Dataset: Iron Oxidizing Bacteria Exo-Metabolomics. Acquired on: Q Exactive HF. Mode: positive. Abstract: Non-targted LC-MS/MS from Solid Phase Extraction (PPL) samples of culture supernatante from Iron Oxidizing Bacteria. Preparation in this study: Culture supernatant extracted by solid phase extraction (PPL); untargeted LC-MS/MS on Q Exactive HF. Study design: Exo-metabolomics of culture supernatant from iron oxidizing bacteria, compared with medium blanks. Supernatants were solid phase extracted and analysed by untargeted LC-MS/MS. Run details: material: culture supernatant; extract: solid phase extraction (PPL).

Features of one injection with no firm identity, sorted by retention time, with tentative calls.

Scan(SpectrumId="F1", RtSec=468, PrecursorMz=340.0672, Z="1+", data=[(167.994, 100, "C7H6NS2+"), (322.056, 48), (294.062, 35, "C14H16NO2S2+"), (276.051, 30, "C14H14NOS2+"), (81.070, 26, "C6H9+"), (141.037, 17, "C7H9OS+"), (74.097, 16, "C4H12N+"), (322.275, 9), (72.045, 9, "C3H6NO+"), (136.022, 9, "C7H6NS+"), (109.065, 9, "C7H9O+"), (340.066, 8, "C15H18NO4S2+ precursor"), (198.149, 7), (107.086, 5, "C8H11+"), (71.086, 4, "C5H11+"), (95.086, 4), (67.055, 4), (85.065, 4), (57.071, 4), (79.055, 4), (109.102, 3), (304.046, 3), (141.128, 3), (277.215, 3), (99.081, 3), (127.075, 3), (133.102, 2), (223.072, 2), (304.263, 2), (69.071, 2), (112.076, 2), (135.116, 2)])
Annotation: Tentatively 2-(1,3-benzothiazol-2-ylsulfanyl)octanedioic acid, O=C(O)CCCCCC(Sc1nc2ccccc2s1)C(=O)O or a related isomer (C15H17NO4S2, [M+H]+). Class: Benzothiazoles. (p = 0.51).
Possible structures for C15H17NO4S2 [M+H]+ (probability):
2-(1,3-benzothiazol-2-ylsulfanyl)octanedioic acid, O=C(O)CCCCCC(Sc1nc2ccccc2s1)C(=O)O, p=42%
CCC(C(=O)O)C(CC)(Sc1nc2ccccc2s1)C(=O)O, p=7%
not listed, p=51%

Scan(SpectrumId="F2", RtSec=468, PrecursorMz=163.0754, Z="1+", data=[(163.075, 100, "C10H11O2+ precursor"), (139.982, 39), (79.055, 37, "C6H7+"), (107.049, 27, "C7H7O+"), (117.070, 19, "C9H9+"), (116.966, 19), (107.086, 18, "C8H11+"), (55.019, 17, "C3H3O+"), (91.055, 16, "C7H7+"), (135.081, 15, "C9H11O+"), (83.013, 15, "C4H3O2+"), (134.036, 13, "C8H6O2+•"), (80.946, 13), (93.070, 9, "C7H9+"), (115.055, 8, "C9H7+"), (67.055, 7, "C5H7+"), (105.070, 7, "C8H9+"), (65.039, 5, "C5H5+"), (109.029, 5, "C6H5O2+"), (145.065, 4, "C10H9O+"), (98.956, 4), (93.034, 3, "C6H5O+"), (119.049, 3, "C8H7O+"), (121.101, 3), (69.034, 3, "C4H5O+"), (95.050, 3, "C6H7O+"), (81.070, 3, "C6H9+"), (71.050, 3, "C4H7O+"), (121.065, 3, "C8H9O+"), (106.042, 2), (109.065, 2, "C7H9O+"), (97.029, 2, "C5H5O2+"), (119.060, 2), (121.028, 2, "C7H5O2+"), (57.034, 2), (95.086, 1)])
Annotation: The ion is C10H11O2+. (p = 1.00)

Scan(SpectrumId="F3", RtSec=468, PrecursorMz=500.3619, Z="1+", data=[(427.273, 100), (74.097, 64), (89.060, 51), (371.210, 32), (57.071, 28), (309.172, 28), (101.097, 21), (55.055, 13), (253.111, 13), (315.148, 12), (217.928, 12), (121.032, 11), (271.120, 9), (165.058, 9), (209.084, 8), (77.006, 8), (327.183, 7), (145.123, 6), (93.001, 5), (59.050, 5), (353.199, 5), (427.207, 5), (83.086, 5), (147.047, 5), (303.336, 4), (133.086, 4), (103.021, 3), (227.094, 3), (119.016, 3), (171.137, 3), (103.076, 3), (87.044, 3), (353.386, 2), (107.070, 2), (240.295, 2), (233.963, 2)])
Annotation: Low-mass fragments fit 145.123 C8H17O2+, 101.097 C6H13O+, 89.060 C4H9O2+, 74.097 C4H12N+, 59.050 C3H7O+. Possible markers: 89.060 (polyethylene glycol unit). No confident formula. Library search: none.

Scan(SpectrumId="F4", RtSec=468, PrecursorMz=427.2727, Z="1+", data=[(89.060, 100, "C4H9O2+"), (57.071, 53, "C4H9+"), (371.210, 41, "C16H35O7S+"), (427.273, 40, "C20H43O7S+ precursor"), (101.097, 37, "C6H13O+"), (309.173, 32), (55.055, 26, "C4H7+"), (121.032, 23, "C4H9O2S+"), (209.084, 22, "C8H17O4S+"), (74.097, 21), (315.148, 21, "C12H27O7S+"), (253.111, 21, "C10H21O5S+"), (165.058, 18, "C6H13O3S+"), (77.006, 17, "C2H5OS+"), (93.001, 15, "C2H5O2S+"), (271.121, 14, "C10H23O6S+"), (87.045, 12, "C4H7O2+"), (83.086, 12, "C6H11+"), (59.050, 10, "C3H7O+"), (103.022, 10, "C4H7OS+"), (227.095, 9, "C8H19O5S+"), (133.087, 8, "C6H13O3+"), (147.047, 8, "C6H11O2S+"), (327.184, 7, "C14H31O6S+"), (145.122, 7, "C8H17O2+"), (119.016, 6, "C4H7O2S+"), (353.198, 6), (73.065, 6, "C4H9O+"), (103.076, 5, "C5H11O2+"), (74.990, 5, "C2H3OS+"), (62.991, 5, "CH3OS+"), (192.102, 5), (297.137, 4), (58.996, 4), (73.029, 4), (107.071, 4)])
Annotation: Ion C20H43O7S+, likely [M+H]+ of C20H42O7S; structure open. Class: Organooxygen compounds. (p = 0.79).
Possible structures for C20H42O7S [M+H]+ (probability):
CCCCOCCOCCOCCS(=O)CCOCCOCCOCCCC (in silico), p=11%
not listed, p=89%

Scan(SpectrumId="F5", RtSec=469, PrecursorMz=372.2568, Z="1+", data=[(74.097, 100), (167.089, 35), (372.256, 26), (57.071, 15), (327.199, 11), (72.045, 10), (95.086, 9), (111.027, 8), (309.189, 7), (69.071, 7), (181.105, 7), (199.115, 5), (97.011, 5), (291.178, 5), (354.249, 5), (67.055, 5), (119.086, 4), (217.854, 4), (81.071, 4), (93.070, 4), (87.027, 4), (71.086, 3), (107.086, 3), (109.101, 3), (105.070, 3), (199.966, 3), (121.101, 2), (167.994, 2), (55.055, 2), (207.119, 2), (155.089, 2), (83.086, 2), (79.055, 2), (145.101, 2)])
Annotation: Losses from the precursor: C2H7N to 327.199. Low-mass fragments fit 95.086 C7H11+, 74.097 C4H12N+, 72.045 C3H6NO+, 69.071 C5H9+. No confident formula. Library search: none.

Scan(SpectrumId="F6", RtSec=469, PrecursorMz=224.0199, Z="1+", data=[(224.020, 100, "C10H10NOS2+ precursor"), (167.994, 41, "C7H6NS2+"), (166.986, 26, "C7H5NS2+•"), (182.009, 17, "C8H8NS2+"), (148.021, 16, "C8H6NS+"), (162.037, 16, "C9H8NS+"), (181.001, 8, "C8H7NS2+•"), (191.040, 4), (179.994, 3, "C8H6NS2+"), (136.022, 3, "C7H6NS+"), (146.060, 3, "C9H8NO+"), (190.032, 3, "C10H8NOS+"), (57.034, 2), (165.978, 1), (206.010, 1), (56.003, 1), (176.016, 1), (150.037, 1)])
Annotation: Likely 1-(1,3-benzothiazol-2-ylsulfanyl)propan-2-one, CC(=O)CSc1nc2ccccc2s1 (C10H9NOS2, [M+H]+). Class: Benzothiazoles. (p = 0.76).
Possible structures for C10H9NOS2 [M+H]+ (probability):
1-(1,3-benzothiazol-2-ylsulfanyl)propan-2-one, CC(=O)CSc1nc2ccccc2s1, p=76%
not listed, p=24%

Scan(SpectrumId="F7", RtSec=470, PrecursorMz=305.1595, Z="1+", data=[(129.018, 100, "C5H5O4+"), (185.081, 22, "C9H13O4+"), (57.071, 12, "C4H9+"), (287.031, 12), (171.138, 11, "C10H19O2+"), (207.016, 11), (181.001, 10), (107.073, 8), (150.037, 8), (157.013, 6, "C6H5O5+"), (139.003, 5), (305.157, 5), (259.037, 4), (223.969, 3), (68.998, 2)])
Annotation: Tentatively 1,3-Dibutyl citrate, CCCCOC(=O)CC(O)(CC(=O)OCCCC)C(=O)O or a related isomer (C14H24O7, [M+H]+). Class: Carboxylic acids and derivatives. (p = 0.50)

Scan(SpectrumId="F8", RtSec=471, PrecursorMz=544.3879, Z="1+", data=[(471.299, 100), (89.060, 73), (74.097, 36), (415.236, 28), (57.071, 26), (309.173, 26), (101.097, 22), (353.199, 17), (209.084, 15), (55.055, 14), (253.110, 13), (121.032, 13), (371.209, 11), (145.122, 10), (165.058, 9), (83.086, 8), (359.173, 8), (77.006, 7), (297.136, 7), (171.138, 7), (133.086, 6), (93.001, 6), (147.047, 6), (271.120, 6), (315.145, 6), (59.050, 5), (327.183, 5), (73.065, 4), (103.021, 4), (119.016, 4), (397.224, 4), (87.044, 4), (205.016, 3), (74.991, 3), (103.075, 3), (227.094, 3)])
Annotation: Low-mass fragments fit 145.122 C8H17O2+, 133.086 C6H13O3+, 101.097 C6H13O+, 89.060 C4H9O2+, 83.086 C6H11+, 74.097 C4H12N+. Possible markers: 89.060 (polyethylene glycol unit). No confident formula. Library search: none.

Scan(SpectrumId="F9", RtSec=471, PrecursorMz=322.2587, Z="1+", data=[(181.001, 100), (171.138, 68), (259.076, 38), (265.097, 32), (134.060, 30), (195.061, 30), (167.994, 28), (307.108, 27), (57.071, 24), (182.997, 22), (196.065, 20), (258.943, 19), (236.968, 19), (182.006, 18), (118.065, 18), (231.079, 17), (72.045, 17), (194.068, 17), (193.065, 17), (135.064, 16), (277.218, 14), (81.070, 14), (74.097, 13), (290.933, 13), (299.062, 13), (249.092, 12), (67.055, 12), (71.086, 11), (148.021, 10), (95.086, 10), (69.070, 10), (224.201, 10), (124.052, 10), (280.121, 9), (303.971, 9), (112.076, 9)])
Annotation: Low-mass fragments fit 118.065 C8H8N+, 112.076 C6H10NO+, 95.086 C7H11+, 81.070 C6H9+, 74.097 C4H12N+, 72.045 C3H6NO+, 71.086 C5H11+, 69.070 C5H9+, 67.055 C5H7+. No confident formula. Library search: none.

Scan(SpectrumId="F10", RtSec=472, PrecursorMz=471.2988, Z="1+", data=[(89.060, 100, "C4H9O2+"), (57.071, 43, "C4H9+"), (471.299, 33, "C22H47O8S+ precursor"), (171.138, 33, "C10H19O2+"), (101.096, 32, "C6H13O+"), (209.084, 27, "C8H17O4S+"), (309.173, 26), (55.055, 25, "C4H7+"), (415.235, 22), (253.110, 21), (74.097, 19), (121.032, 15, "C4H9O2S+"), (307.917, 13), (353.199, 13, "C16H33O6S+"), (77.006, 13, "C2H5OS+"), (145.122, 13, "C8H17O2+"), (315.148, 13, "C12H27O7S+"), (371.208, 12), (165.058, 12, "C6H13O3S+"), (87.045, 10, "C4H7O2+"), (93.001, 10, "C2H5O2S+"), (83.086, 10, "C6H11+"), (108.904, 9), (59.050, 8, "C3H7O+"), (297.136, 7), (289.906, 7), (359.173, 7), (271.121, 7, "C10H23O6S+"), (73.029, 7, "C3H5O2+"), (227.095, 7, "C8H19O5S+"), (103.022, 5, "C4H7OS+"), (300.863, 5), (133.086, 5, "C6H13O3+"), (309.136, 5), (147.047, 4), (119.909, 4)])
Annotation: Tentative composition C22H47O8S+. Another ion of the same compound would help confirm this. (p = 0.69)

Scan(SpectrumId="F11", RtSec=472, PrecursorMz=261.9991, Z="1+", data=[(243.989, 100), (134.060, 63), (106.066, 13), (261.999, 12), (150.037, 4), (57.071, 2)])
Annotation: Losses from the precursor: H2O to 243.989. No confident formula. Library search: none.

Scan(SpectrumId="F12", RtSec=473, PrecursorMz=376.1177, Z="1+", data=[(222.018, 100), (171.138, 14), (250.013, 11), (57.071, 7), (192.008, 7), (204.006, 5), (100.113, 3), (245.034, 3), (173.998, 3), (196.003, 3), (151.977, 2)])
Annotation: Low-mass fragments fit 57.071 C4H9+. Formula candidates: C14H22N3O7S+ (80% of fragment height). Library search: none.

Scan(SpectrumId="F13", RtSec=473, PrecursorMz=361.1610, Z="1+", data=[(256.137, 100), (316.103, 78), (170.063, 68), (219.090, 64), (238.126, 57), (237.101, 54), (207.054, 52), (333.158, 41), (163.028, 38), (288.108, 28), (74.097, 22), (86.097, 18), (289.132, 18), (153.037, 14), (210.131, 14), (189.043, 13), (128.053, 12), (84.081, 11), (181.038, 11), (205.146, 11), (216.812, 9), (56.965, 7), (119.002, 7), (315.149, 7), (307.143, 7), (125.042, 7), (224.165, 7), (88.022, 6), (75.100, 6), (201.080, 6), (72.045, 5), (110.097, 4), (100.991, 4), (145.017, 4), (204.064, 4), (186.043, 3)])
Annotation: Losses from the precursor: C2H7N to 316.103. Low-mass fragments fit 86.097 C5H12N+, 84.081 C5H10N+, 74.097 C4H12N+. Possible markers: 86.097 (leucine or isoleucine immonium). No confident formula. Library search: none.

Scan(SpectrumId="F14", RtSec=474, PrecursorMz=312.2529, Z="1+", data=[(267.059, 100), (181.001, 78), (74.097, 78, "C4H12N+"), (239.064, 59), (81.070, 47, "C6H9+"), (72.045, 40, "C3H6NO+"), (95.086, 39, "C7H11+"), (57.071, 36, "C4H9+"), (123.117, 35, "C9H15+"), (277.217, 32, "C18H29O2+"), (109.101, 28, "C8H13+"), (121.102, 28, "C9H13+"), (67.055, 26, "C5H7+"), (93.070, 26, "C7H9+"), (135.117, 22, "C10H15+"), (107.086, 20, "C8H11+"), (69.070, 19, "C5H9+"), (57.034, 17, "C3H5O+"), (79.055, 17, "C6H7+"), (139.112, 16, "C9H15O+"), (55.055, 14, "C4H7+"), (119.086, 13, "C9H11+"), (83.086, 13, "C6H11+"), (147.080, 13, "C10H11O+"), (147.117, 11, "C11H15+"), (133.101, 11, "C10H13+"), (71.050, 11, "C4H7O+"), (161.133, 11, "C12H17+"), (105.070, 11, "C8H9+"), (134.060, 11, "C8H8NO+"), (111.027, 11), (135.064, 10), (125.096, 9, "C8H13O+"), (149.096, 9, "C10H13O+"), (149.133, 9, "C11H17+"), (97.102, 8, "C7H13+")])
Annotation: Tentative composition C18H34NO3+. Another ion of the same compound would help confirm this. (p = 0.89)

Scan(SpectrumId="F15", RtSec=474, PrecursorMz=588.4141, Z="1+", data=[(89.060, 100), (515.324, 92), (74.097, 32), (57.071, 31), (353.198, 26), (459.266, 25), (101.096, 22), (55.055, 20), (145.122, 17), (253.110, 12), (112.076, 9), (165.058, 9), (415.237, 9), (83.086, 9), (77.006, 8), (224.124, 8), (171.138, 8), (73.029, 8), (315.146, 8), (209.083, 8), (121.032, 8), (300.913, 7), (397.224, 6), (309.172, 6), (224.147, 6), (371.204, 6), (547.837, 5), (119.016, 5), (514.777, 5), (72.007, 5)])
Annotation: Low-mass fragments fit 171.138 C10H19O2+, 145.122 C8H17O2+, 112.076 C6H10NO+, 101.096 C6H13O+, 89.060 C4H9O2+, 83.086 C6H11+, 74.097 C4H12N+, 73.029 C3H5O2+, 57.071 C4H9+. Possible markers: 89.060 (polyethylene glycol unit). No confident formula. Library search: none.

Scan(SpectrumId="F16", RtSec=475, PrecursorMz=254.0304, Z="1+", data=[(167.994, 100, "C7H6NS2+"), (208.025, 20, "C10H10NS2+"), (254.030, 13, "C11H12NO2S2+ precursor"), (236.020, 10, "C11H10NOS2+")])
Annotation: [M+H]+ of C11H11NO2S2; best candidate, uncertain: 2-(1,3-benzothiazol-2-ylsulfanyl)-2-methylpropanoic acid, CC(C)(Sc1nc2ccccc2s1)C(=O)O. Class: Benzothiazoles. (p = 0.69).
Possible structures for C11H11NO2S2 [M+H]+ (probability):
2-(1,3-benzothiazol-2-ylsulfanyl)-2-methylpropanoic acid, CC(C)(Sc1nc2ccccc2s1)C(=O)O, p=69%
not listed, p=31%
